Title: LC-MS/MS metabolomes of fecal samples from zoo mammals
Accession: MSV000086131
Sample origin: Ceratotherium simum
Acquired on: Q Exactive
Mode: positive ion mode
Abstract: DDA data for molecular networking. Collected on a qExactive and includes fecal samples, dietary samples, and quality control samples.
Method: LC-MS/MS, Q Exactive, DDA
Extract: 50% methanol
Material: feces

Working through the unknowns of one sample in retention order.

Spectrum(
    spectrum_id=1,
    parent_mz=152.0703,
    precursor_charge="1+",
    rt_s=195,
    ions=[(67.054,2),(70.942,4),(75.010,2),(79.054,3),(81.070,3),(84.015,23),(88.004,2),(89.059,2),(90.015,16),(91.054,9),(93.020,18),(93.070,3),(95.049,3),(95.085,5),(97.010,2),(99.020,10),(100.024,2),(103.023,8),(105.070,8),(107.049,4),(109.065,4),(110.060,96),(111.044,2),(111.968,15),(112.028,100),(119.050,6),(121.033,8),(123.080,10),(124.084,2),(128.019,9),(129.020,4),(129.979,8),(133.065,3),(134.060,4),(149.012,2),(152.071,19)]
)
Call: The ion is C8H10NO2+. May be an in-source fragment.

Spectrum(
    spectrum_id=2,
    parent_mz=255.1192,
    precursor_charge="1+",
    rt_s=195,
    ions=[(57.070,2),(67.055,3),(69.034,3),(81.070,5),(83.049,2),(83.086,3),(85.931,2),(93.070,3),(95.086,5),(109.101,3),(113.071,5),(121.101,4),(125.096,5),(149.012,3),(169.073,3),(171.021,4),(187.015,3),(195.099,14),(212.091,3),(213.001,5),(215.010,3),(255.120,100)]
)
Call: Tentative composition C11H20NaO5+. This ion alone may not settle the call. (p = 0.54).
Annotated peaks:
- 57.070 = C4H9+
- 67.055 = C5H7+
- 69.034 = C4H5O+
- 81.070 = C6H9+
- 83.049 = C5H7O+
- 83.086 = C6H11+
- 93.070 = C7H9+
- 95.086 = C7H11+
- 109.101 = C8H13+
- 121.101 = C9H13+
- 125.096 = C8H13O+
- 195.099 = C9H16NaO3+ loss of C2H4O2
- 255.120 = C11H20NaO5+ precursor

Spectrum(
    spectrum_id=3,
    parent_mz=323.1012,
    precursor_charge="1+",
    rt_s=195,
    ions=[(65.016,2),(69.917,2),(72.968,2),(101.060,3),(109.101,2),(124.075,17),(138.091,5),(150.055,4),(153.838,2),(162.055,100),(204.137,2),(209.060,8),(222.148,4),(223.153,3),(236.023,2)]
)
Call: Tentative composition C18H15N2O4+. (p = 0.75).
Annotated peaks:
- 150.055 = C8H8NO2+
- 162.055 = C9H8NO2+
- 209.060 = C14H9O2+

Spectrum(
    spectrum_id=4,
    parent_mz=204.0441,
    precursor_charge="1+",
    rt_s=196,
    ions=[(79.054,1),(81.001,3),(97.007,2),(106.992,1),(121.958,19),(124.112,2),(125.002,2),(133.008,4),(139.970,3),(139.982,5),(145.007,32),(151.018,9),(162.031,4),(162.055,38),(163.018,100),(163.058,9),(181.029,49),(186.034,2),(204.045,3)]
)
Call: Tentative composition C14H6NO+. May be an in-source fragment.

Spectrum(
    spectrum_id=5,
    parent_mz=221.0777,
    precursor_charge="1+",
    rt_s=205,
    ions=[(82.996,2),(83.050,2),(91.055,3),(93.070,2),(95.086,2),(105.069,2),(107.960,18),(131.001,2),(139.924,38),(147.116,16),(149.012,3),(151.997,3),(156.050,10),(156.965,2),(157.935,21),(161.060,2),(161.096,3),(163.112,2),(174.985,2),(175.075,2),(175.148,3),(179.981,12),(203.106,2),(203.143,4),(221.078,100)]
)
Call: Tentative composition C10H14NaO4+. A better scan would help confirm this. Much of the strong signal is not assigned to this ion.

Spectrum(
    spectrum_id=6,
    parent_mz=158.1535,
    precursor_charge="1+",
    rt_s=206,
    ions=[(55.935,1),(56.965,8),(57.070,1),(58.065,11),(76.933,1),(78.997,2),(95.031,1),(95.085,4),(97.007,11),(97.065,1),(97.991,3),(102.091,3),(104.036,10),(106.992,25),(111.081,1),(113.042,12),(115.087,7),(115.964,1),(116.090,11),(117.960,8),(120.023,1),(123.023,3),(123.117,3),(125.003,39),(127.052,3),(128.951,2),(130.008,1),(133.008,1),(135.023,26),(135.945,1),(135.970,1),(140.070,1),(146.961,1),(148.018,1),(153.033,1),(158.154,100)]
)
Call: Tentative composition C9H20NO+. The call may need more than this one scan.

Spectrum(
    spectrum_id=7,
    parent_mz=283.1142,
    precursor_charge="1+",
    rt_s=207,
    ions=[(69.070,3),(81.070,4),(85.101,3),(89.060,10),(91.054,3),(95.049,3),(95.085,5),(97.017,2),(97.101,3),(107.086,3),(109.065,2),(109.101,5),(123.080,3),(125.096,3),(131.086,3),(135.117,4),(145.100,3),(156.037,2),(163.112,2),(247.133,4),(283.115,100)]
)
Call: Tentative composition C12H20NaO6+. A better scan would help confirm this. (p = 0.84).
Annotated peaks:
- 69.070 = C5H9+
- 81.070 = C6H9+
- 85.101 = C6H13+
- 89.060 = C4H9O2+
- 91.054 = C7H7+
- 95.049 = C6H7O+
- 95.085 = C7H11+
- 97.101 = C7H13+
- 107.086 = C8H11+
- 109.065 = C7H9O+
- 109.101 = C8H13+
- 123.080 = C8H11O+
- 125.096 = C8H13O+
- 131.086 = C10H11+
- 135.117 = C10H15+
- 145.100 = C11H13+
- 163.112 = C11H15O+
- 283.115 = C12H20NaO6+ precursor

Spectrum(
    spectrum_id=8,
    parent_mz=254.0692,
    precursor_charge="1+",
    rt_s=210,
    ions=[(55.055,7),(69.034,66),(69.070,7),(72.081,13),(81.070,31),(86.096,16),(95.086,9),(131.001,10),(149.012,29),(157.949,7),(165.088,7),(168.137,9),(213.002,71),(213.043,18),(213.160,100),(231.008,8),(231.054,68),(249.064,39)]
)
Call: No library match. No formula scored well. Low-mass fragments fit 95.086 C7H11+, 86.096 C5H12N+, 81.070 C6H9+, 72.081 C4H10N+, 69.070 C5H9+, 69.034 C4H5O+, 55.055 C4H7+. Possible markers: 86.096 (leucine or isoleucine immonium).

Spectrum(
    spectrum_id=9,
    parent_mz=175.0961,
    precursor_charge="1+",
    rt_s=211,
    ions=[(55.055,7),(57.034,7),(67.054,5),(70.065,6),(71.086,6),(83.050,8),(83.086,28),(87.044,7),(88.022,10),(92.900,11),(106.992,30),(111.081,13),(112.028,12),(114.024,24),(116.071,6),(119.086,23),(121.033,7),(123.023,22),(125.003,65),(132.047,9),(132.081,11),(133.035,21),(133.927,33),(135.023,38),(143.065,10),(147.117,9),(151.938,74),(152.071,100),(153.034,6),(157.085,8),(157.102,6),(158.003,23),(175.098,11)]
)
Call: The ion is C8H15O4+. A better scan would help confirm this. Much of the strong signal is not assigned to this ion.

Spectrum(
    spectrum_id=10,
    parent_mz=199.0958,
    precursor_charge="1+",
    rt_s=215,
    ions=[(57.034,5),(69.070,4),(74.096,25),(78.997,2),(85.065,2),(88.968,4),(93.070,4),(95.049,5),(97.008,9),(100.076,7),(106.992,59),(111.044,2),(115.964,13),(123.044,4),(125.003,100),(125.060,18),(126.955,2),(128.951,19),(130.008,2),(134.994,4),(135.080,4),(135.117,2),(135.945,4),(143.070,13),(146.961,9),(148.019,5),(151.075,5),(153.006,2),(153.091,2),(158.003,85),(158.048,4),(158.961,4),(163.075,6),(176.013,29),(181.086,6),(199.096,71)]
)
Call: Tentative composition C10H15O4+. This ion alone may not settle the call. Much of the strong signal is not assigned to this ion.

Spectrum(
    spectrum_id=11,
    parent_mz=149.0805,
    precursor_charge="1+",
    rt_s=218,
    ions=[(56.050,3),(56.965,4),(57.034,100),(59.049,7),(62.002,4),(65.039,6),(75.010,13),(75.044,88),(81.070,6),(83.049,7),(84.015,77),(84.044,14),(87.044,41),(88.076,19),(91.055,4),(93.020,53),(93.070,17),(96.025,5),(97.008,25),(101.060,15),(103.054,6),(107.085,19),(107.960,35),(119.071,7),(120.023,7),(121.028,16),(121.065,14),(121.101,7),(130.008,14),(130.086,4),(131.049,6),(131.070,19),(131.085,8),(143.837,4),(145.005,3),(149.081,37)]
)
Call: The ion is C6H13O4+.

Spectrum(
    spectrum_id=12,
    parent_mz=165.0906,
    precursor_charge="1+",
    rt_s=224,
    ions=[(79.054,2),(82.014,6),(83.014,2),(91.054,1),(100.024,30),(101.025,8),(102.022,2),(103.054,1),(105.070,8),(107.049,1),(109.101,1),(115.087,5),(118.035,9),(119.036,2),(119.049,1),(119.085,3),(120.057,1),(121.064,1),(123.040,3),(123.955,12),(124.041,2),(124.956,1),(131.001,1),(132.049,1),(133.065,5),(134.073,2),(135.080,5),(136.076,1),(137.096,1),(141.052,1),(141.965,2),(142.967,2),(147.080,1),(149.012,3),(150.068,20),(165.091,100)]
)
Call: The ion is C10H13O2+. A better scan would help confirm this.

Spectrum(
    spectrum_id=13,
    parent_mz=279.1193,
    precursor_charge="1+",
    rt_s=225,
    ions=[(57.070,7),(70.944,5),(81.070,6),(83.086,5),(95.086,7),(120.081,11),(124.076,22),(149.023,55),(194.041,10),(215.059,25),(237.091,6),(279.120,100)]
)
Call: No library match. No formula scored well. Low-mass fragments fit 95.086 C7H11+, 83.086 C6H11+, 81.070 C6H9+, 57.070 C4H9+.

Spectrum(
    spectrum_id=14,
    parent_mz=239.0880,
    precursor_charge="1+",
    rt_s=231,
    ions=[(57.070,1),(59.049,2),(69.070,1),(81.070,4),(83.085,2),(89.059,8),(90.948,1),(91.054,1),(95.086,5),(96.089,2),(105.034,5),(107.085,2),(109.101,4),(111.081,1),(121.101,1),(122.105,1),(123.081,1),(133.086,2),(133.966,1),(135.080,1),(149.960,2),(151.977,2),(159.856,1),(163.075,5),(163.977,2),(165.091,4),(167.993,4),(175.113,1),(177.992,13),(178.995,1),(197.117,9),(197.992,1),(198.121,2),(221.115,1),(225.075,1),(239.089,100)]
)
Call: Tentative composition C10H16NaO5+. This ion alone may not settle the call. (p = 0.86).
Annotated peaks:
- 57.070 = C4H9+
- 59.049 = C3H7O+
- 69.070 = C5H9+
- 81.070 = C6H9+
- 83.085 = C6H11+
- 89.059 = C4H9O2+
- 91.054 = C7H7+
- 95.086 = C7H11+
- 105.034 = C7H5O+
- 107.085 = C8H11+
- 109.101 = C8H13+
- 111.081 = C7H11O+
- 121.101 = C9H13+
- 123.081 = C8H11O+
- 133.086 = C6H13O3+
- 135.080 = C9H11O+
- 163.075 = C10H11O2+ loss of H5NaO3
- 165.091 = C10H13O2+ loss of H3NaO3
- 239.089 = C10H16NaO5+ precursor

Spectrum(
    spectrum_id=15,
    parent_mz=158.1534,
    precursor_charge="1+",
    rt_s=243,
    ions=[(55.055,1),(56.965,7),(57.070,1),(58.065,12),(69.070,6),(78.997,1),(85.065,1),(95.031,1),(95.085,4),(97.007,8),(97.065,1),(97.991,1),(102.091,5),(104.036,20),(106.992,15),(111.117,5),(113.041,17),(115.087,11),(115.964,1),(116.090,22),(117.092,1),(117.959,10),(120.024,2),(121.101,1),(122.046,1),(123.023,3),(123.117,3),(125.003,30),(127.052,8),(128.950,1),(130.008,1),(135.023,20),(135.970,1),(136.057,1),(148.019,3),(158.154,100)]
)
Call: Tentative composition C9H20NO+. The call may need more than this one scan.

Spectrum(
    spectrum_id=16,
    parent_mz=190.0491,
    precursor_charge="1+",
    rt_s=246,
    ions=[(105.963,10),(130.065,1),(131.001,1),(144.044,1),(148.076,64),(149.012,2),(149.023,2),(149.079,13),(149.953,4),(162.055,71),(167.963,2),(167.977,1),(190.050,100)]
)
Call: Tentatively Kynurenic acid, O=C(O)c1cc(=O)c2ccccc2[nH]1 (C10H7NO3, [M+H]+).
